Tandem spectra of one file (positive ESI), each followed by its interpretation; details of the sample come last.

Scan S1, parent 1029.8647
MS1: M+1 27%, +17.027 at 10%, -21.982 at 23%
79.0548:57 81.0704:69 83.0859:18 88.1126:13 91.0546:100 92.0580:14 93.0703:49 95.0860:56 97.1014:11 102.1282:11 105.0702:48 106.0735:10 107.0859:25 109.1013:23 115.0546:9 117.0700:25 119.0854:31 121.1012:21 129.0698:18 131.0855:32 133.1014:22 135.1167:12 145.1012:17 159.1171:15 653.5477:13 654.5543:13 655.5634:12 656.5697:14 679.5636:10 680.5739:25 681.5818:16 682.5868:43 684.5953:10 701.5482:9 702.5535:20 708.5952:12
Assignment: Tentative composition C67H114NO6+. tR 16.2 min. Collision energy 40.

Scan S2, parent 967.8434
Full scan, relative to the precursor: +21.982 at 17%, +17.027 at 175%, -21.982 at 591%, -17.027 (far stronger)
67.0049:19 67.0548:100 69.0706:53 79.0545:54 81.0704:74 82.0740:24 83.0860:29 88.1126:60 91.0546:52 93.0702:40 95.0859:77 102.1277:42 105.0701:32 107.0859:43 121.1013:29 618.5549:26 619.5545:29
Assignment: Small ions: 121.1013 C9H13+, 107.0859 C8H11+, 105.0701 C8H9+, 102.1277 C6H16N+, 95.0859 C7H11+, 93.0702 C7H9+, 91.0546 C7H7+, 88.1126 C5H14N+, 83.0860 C6H11+, 81.0704 C6H9+, 79.0545 C6H7+, 69.0706 C5H9+, 67.0548 C5H7+. Possible markers: 91.0546 (benzyl or tropylium). tR 16.2 min. Collision energy 40.

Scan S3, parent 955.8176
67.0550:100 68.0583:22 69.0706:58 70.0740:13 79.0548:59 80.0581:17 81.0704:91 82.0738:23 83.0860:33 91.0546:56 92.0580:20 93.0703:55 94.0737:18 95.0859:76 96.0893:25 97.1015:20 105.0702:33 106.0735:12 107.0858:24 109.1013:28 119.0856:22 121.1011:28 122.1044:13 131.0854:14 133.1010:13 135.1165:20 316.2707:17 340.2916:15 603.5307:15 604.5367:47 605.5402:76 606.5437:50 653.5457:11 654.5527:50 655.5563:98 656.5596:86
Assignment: Small ions: 135.1165 C10H15+, 133.1010 C10H13+, 131.0854 C10H11+, 121.1011 C9H13+, 119.0856 C9H11+, 109.1013 C8H13+, 107.0858 C8H11+, 105.0702 C8H9+, 97.1015 C7H13+, 95.0859 C7H11+, 93.0703 C7H9+, 91.0546 C7H7+, 83.0860 C6H11+, 81.0704 C6H9+, 79.0548 C6H7+, 69.0706 C5H9+, 67.0550 C5H7+. Possible markers: 91.0546 (benzyl or tropylium). The spectrum may be mixed. tR 16.2 min. Collision energy 40.

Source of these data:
Species: Mus musculus
MS platform: Thermo Q Exactive Plus Orbitrap
Material: heart
Treatment: transverse aortic constriction
Method: positive ion mode, reversed phase C18
Time: 3 days post-surgery
Genotype: Fgf21 floxed control (wild type)
This injection: sample source: Heart
Study: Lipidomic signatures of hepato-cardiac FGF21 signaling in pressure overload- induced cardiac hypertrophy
